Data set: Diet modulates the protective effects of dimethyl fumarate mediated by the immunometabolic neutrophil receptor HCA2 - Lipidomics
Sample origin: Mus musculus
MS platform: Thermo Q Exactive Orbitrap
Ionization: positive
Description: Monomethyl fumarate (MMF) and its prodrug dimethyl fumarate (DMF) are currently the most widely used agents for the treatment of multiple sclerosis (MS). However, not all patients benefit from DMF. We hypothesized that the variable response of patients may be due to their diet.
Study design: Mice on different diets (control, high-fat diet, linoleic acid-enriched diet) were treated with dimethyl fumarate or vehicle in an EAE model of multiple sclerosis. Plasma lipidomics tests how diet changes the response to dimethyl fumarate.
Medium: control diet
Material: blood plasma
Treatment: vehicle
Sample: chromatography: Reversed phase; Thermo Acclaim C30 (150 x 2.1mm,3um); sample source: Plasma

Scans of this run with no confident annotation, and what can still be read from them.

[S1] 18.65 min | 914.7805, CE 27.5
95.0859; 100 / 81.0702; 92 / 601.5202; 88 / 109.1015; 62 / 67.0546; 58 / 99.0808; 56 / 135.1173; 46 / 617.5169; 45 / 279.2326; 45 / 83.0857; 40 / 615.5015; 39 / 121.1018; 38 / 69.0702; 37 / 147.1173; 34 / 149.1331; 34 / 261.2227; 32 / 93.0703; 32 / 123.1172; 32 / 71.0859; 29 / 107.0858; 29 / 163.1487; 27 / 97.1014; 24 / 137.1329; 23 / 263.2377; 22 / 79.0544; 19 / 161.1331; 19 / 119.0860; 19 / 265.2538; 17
Ion C57H104NO7+, likely [M+NH4]+ of C57H100O7; structure open. Estimated probability 0.93.
Annotated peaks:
  m/z 617.5169 C39H69O5+
  m/z 615.5015 C39H67O5+
  m/z 601.5202 C39H69O4+
  m/z 279.2326 C18H31O2+
  m/z 265.2538 C18H33O+
  m/z 263.2377 C18H31O+
  m/z 261.2227 C18H29O+
  m/z 163.1487 C12H19+
  m/z 161.1331 C12H17+
  m/z 149.1331 C11H17+
  m/z 147.1173 C11H15+
  m/z 137.1329 C10H17+
  m/z 135.1173 C10H15+
  m/z 123.1172 C9H15+
  m/z 121.1018 C9H13+
  m/z 119.0860 C9H11+
  m/z 109.1015 C8H13+
  m/z 107.0858 C8H11+
  m/z 99.0808 C6H11O+
  m/z 97.1014 C7H13+
  m/z 95.0859 C7H11+
  m/z 93.0703 C7H9+
  m/z 83.0857 C6H11+
  m/z 81.0702 C6H9+
  m/z 79.0544 C6H7+
  m/z 71.0859 C5H11+
  m/z 69.0702 C5H9+
  m/z 67.0546 C5H7+

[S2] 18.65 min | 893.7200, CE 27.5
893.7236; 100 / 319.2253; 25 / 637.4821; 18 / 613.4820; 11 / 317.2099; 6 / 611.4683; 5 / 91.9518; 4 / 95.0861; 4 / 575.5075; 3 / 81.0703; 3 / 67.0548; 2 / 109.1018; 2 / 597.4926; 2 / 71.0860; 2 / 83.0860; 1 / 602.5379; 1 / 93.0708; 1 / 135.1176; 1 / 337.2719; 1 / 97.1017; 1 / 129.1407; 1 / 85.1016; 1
Ion formula probably C55H98NaO7+.
Annotated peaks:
  m/z 893.7236 C55H98NaO7+ (precursor)
  m/z 637.4821 C39H66NaO5+
  m/z 597.4926 C39H65O4+
  m/z 575.5075 C37H67O4+
  m/z 337.2719 C19H38NaO3+
  m/z 135.1176 C10H15+
  m/z 109.1018 C8H13+
  m/z 97.1017 C7H13+
  m/z 95.0861 C7H11+
  m/z 93.0708 C7H9+
  m/z 85.1016 C6H13+
  m/z 83.0860 C6H11+
  m/z 81.0703 C6H9+
  m/z 71.0860 C5H11+
  m/z 67.0548 C5H7+

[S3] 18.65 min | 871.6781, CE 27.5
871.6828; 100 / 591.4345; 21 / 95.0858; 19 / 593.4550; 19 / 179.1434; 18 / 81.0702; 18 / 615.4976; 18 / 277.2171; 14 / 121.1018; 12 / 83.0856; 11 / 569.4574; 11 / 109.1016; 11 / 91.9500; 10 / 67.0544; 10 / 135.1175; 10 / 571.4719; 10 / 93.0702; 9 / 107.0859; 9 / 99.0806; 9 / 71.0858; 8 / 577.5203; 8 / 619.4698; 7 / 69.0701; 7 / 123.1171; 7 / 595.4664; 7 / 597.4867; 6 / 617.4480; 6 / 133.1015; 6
Ion formula probably C55H92NaO6+. Class: Glycerolipids. Estimated probability 0.89.
Annotated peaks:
  m/z 871.6828 C55H92NaO6+ (precursor)
  m/z 277.2171 C18H29O2+
  m/z 179.1434 C12H19O+
  m/z 135.1175 C10H15+
  m/z 133.1015 C10H13+
  m/z 123.1171 C9H15+
  m/z 121.1018 C9H13+
  m/z 109.1016 C8H13+
  m/z 107.0859 C8H11+
  m/z 99.0806 C6H11O+
  m/z 95.0858 C7H11+
  m/z 93.0702 C7H9+
  m/z 83.0856 C6H11+
  m/z 81.0702 C6H9+
  m/z 71.0858 C5H11+
  m/z 69.0701 C5H9+
  m/z 67.0544 C5H7+

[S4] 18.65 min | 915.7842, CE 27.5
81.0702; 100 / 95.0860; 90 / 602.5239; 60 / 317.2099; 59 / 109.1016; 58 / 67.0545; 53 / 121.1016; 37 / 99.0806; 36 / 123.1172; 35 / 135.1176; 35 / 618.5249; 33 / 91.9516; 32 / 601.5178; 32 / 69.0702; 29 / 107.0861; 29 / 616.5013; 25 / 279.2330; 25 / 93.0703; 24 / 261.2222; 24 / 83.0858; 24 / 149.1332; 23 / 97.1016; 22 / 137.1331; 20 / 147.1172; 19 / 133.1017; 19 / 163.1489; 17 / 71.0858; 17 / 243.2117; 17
Ion formula probably C57H104NO7+.

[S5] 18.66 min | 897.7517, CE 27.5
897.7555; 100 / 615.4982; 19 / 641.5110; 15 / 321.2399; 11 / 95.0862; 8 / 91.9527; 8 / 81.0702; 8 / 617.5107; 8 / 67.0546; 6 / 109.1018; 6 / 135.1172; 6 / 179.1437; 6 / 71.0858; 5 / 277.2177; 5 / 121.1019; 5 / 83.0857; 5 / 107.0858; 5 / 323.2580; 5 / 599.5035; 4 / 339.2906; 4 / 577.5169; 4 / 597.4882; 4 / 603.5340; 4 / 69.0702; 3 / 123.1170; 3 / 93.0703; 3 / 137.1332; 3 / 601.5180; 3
Ion formula probably C55H102NaO7+.
Annotated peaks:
  m/z 897.7555 C55H102NaO7+ (precursor)
  m/z 641.5110 C39H70NaO5+
  m/z 617.5107 C37H70NaO5+
  m/z 597.4882 C37H66NaO4+
  m/z 321.2399 C18H34NaO3+
  m/z 277.2177 C18H29O2+
  m/z 179.1437 C12H19O+
  m/z 137.1332 C10H17+
  m/z 135.1172 C10H15+
  m/z 123.1170 C9H15+
  m/z 121.1019 C9H13+
  m/z 109.1018 C8H13+
  m/z 107.0858 C8H11+
  m/z 95.0862 C7H11+
  m/z 93.0703 C7H9+
  m/z 83.0857 C6H11+
  m/z 81.0702 C6H9+
  m/z 71.0858 C5H11+
  m/z 69.0702 C5H9+
  m/z 67.0546 C5H7+

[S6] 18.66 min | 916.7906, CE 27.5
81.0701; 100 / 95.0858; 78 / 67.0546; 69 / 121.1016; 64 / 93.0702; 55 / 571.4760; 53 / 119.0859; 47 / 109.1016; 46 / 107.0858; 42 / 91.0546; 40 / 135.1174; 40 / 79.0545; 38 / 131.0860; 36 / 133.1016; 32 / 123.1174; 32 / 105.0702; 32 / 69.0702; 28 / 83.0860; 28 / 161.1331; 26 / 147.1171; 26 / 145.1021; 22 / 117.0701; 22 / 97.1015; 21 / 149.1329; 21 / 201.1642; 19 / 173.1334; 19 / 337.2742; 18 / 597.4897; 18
Ion formula probably C57H104NO7+. The spectrum may be mixed.

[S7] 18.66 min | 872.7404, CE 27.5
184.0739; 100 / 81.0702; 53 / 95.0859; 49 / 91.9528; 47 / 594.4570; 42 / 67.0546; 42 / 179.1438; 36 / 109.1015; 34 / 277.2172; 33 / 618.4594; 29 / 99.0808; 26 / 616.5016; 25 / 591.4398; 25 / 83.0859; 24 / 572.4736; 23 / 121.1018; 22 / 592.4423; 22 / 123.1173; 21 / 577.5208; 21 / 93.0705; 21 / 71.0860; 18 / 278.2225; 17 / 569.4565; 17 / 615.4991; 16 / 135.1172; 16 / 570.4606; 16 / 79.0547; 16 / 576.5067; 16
Fragments with one fitting formula: 135.1172 C10H15+, 123.1173 C9H15+, 121.1018 C9H13+, 109.1015 C8H13+, 95.0859 C7H11+, 93.0705 C7H9+, 83.0859 C6H11+, 81.0702 C6H9+, 79.0547 C6H7+, 71.0860 C5H11+, 67.0546 C5H7+. The spectrum may be mixed.

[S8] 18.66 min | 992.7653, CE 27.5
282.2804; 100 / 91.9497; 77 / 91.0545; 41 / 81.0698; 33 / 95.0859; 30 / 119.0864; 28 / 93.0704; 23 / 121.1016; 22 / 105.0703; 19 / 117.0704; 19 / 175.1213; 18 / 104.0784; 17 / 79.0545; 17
Fragments with one fitting formula: 121.1016 C9H13+, 119.0864 C9H11+, 117.0704 C9H9+, 105.0703 C8H9+, 95.0859 C7H11+, 93.0704 C7H9+, 91.0545 C7H7+, 81.0698 C6H9+, 79.0545 C6H7+. Often a marker: 91.0545 (benzyl or tropylium); isomers are possible.

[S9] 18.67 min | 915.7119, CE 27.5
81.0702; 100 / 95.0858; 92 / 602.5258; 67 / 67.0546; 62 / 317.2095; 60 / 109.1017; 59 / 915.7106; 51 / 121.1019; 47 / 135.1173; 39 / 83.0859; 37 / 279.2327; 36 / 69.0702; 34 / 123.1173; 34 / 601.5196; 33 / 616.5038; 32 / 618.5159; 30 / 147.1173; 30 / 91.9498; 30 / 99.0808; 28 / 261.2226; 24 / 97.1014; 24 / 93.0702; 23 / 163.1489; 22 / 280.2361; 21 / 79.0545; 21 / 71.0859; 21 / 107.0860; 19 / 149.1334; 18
Fragments with one fitting formula: 163.1489 C12H19+, 149.1334 C11H17+, 147.1173 C11H15+, 135.1173 C10H15+, 123.1173 C9H15+, 121.1019 C9H13+, 109.1017 C8H13+, 107.0860 C8H11+, 97.1014 C7H13+, 95.0858 C7H11+, 93.0702 C7H9+, 83.0859 C6H11+, 81.0702 C6H9+, 79.0545 C6H7+, 71.0859 C5H11+, 69.0702 C5H9+, 67.0546 C5H7+. The spectrum may be mixed.

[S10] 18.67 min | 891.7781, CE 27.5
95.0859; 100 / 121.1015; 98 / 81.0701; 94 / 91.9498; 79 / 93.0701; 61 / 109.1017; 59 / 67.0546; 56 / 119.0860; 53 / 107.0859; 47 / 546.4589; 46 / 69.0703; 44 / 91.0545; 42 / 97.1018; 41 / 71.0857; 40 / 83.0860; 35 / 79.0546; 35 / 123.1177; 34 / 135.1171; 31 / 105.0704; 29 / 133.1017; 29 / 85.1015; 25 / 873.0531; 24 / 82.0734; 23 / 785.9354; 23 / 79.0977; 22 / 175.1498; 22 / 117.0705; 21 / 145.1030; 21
Fragments with one fitting formula: 135.1171 C10H15+, 133.1017 C10H13+, 123.1177 C9H15+, 121.1015 C9H13+, 119.0860 C9H11+, 117.0705 C9H9+, 109.1017 C8H13+, 107.0859 C8H11+, 105.0704 C8H9+, 97.1018 C7H13+, 95.0859 C7H11+, 93.0701 C7H9+, 91.0545 C7H7+, 85.1015 C6H13+, 83.0860 C6H11+, 81.0701 C6H9+, 79.0546 C6H7+, 71.0857 C5H11+, 69.0703 C5H9+, 67.0546 C5H7+. Often a marker: 91.0545 (benzyl or tropylium); isomers are possible. The spectrum may be mixed.

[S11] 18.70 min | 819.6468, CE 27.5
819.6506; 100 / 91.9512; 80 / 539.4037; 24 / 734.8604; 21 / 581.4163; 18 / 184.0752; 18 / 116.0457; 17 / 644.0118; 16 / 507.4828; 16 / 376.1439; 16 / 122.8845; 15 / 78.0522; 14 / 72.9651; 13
Ion formula C51H88NaO6+; adduct and structure open. This ion alone may not settle the call.

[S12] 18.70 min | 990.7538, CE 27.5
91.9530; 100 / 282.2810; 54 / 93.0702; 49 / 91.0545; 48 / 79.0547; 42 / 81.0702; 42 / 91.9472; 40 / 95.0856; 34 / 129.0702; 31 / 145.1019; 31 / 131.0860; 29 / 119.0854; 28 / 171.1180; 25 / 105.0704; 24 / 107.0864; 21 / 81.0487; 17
Ion formula probably C65H100NO6+. Estimated probability 0.71.
Annotated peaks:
  m/z 282.2810 C18H36NO+
  m/z 171.1180 C13H15+
  m/z 145.1019 C11H13+
  m/z 131.0860 C10H11+
  m/z 129.0702 C10H9+
  m/z 119.0854 C9H11+
  m/z 107.0864 C8H11+
  m/z 105.0704 C8H9+
  m/z 95.0856 C7H11+
  m/z 93.0702 C7H9+
  m/z 91.0545 C7H7+
  m/z 81.0702 C6H9+
  m/z 79.0547 C6H7+

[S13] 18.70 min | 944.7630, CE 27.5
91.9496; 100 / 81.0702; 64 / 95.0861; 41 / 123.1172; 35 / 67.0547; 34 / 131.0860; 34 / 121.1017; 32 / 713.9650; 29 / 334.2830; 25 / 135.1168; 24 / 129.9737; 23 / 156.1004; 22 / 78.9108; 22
Ion formula C61H100NO6+; adduct and structure open. What was isolated is the M+2 isotope of that ion. Estimated probability 0.95.

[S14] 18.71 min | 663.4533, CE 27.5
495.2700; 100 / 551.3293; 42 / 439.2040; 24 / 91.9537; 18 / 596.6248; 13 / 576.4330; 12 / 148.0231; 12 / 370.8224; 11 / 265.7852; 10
Likely Tris(2,4-di-tert-butylphenyl)phosphate, CC(C)(C)c1ccc(OP(=O)(Oc2ccc(C(C)(C)C)cc2C(C)(C)C)Oc2ccc(C(C)(C)C)cc2C(C)(C)C)c(C(C)(C)C)c1 (C42H63O4P, [M+H]+). Estimated probability 0.74.
Chance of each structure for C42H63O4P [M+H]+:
  Tris(2,4-di-tert-butylphenyl)phosphate, CC(C)(C)c1ccc(OP(=O)(Oc2ccc(C(C)(C)C)cc2C(C)(C)C)Oc2ccc(C(C)(C)C)cc2C(C)(C)C)c(C(C)(C)C)c1: 74%
  tris(3,5-ditert-butylphenyl) phosphate, CC(C)(C)c1cc(OP(=O)(Oc2cc(C(C)(C)C)cc(C(C)(C)C)c2)Oc2cc(C(C)(C)C)cc(C(C)(C)C)c2)cc(C(C)(C)C)c1: 4%
  not listed: 22%
Annotated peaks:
  m/z 551.3293 C34H48O4P+
  m/z 495.2700 C30H40O4P+
  m/z 439.2040 C26H32O4P+

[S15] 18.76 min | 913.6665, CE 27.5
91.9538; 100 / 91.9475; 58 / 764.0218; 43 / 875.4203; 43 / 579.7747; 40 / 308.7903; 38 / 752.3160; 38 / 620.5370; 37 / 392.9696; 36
Ion formula C57H94KO6+; adduct and structure open. This ion alone may not settle the call. Some main peaks are unassigned, so the spectrum may be mixed.

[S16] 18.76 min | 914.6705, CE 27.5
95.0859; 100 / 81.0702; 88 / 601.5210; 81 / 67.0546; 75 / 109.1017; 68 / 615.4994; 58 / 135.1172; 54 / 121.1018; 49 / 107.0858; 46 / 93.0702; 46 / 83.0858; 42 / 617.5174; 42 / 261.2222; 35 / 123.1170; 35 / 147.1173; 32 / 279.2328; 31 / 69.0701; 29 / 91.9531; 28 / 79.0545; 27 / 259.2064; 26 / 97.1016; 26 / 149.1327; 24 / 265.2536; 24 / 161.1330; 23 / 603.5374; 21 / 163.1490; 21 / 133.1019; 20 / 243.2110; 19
Fragments with one fitting formula: 163.1490 C12H19+, 161.1330 C12H17+, 149.1327 C11H17+, 147.1173 C11H15+, 135.1172 C10H15+, 133.1019 C10H13+, 123.1170 C9H15+, 121.1018 C9H13+, 109.1017 C8H13+, 107.0858 C8H11+, 97.1016 C7H13+, 95.0859 C7H11+, 93.0702 C7H9+, 83.0858 C6H11+, 81.0702 C6H9+, 79.0545 C6H7+, 69.0701 C5H9+, 67.0546 C5H7+. The spectrum may be mixed.

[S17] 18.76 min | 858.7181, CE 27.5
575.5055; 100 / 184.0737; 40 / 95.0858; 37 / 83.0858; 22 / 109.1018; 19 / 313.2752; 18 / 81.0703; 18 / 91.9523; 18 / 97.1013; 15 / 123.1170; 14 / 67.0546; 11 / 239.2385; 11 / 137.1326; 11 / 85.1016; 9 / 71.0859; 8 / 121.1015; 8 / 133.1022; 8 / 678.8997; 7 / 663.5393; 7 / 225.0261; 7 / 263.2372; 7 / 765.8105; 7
Fragments with one fitting formula: 137.1326 C10H17+, 133.1022 C10H13+, 123.1170 C9H15+, 121.1015 C9H13+, 109.1018 C8H13+, 97.1013 C7H13+, 95.0858 C7H11+, 85.1016 C6H13+, 83.0858 C6H11+, 81.0703 C6H9+, 71.0859 C5H11+, 67.0546 C5H7+.

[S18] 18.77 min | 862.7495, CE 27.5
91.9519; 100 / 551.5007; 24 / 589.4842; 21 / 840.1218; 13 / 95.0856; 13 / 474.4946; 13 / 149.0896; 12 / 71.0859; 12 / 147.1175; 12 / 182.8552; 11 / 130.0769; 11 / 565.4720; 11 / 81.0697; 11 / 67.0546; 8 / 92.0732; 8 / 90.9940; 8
Ion formula probably C53H100NO7+. The call may need more than this one scan. Some main peaks are unassigned, so the spectrum may be mixed.

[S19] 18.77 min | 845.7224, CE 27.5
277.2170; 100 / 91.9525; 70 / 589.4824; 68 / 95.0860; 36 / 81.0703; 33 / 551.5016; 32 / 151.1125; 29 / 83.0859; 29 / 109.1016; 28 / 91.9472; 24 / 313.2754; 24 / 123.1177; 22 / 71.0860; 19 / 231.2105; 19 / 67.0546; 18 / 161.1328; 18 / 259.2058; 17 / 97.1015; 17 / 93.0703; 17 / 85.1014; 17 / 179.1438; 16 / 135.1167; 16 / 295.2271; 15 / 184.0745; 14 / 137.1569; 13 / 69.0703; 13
Fragments with one fitting formula: 161.1328 C12H17+, 123.1177 C9H15+, 109.1016 C8H13+, 97.1015 C7H13+, 95.0860 C7H11+, 93.0703 C7H9+, 85.1014 C6H13+, 83.0859 C6H11+, 81.0703 C6H9+, 71.0860 C5H11+, 69.0703 C5H9+, 67.0546 C5H7+. The spectrum may be mixed.
